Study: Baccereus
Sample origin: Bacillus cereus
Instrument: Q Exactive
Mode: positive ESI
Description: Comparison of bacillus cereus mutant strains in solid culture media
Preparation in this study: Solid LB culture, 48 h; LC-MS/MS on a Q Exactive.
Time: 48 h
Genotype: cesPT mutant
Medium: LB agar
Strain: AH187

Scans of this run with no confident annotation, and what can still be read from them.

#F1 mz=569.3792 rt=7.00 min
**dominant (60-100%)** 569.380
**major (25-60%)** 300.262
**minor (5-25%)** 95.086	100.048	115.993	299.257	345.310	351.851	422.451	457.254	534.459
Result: Best ion formula, uncertain: C33H54NaO6+. This scan alone may not settle the call.

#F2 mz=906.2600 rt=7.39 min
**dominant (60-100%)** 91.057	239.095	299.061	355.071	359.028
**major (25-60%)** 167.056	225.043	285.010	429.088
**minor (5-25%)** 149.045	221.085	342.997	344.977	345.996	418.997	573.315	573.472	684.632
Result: Likely siloxane background ion. Estimated probability 0.95.

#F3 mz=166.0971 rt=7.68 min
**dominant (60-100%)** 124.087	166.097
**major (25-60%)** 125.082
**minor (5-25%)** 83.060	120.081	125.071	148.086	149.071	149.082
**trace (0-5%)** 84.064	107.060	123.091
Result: Neutral losses: C2H2O to 124.087. Peaks explained: 149.071 C8H9N2O+, 125.071 C6H9N2O+, 124.087 C6H10N3+. Likely formula C8H11N3O ([M+H]+, ion C8H12N3O+). Estimated probability 0.88.
Possible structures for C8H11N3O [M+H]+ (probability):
- N-(2,5-dimethylpyrimidin-4-yl)acetamide, CC(=O)Nc1nc(C)ncc1C (in silico) (9%)
- CC(=O)Nc1cnc(C)nc1C (in silico) (4%)
- CC(=O)Nc1nc(C)cnc1C (in silico) (4%)
- something else (83%)
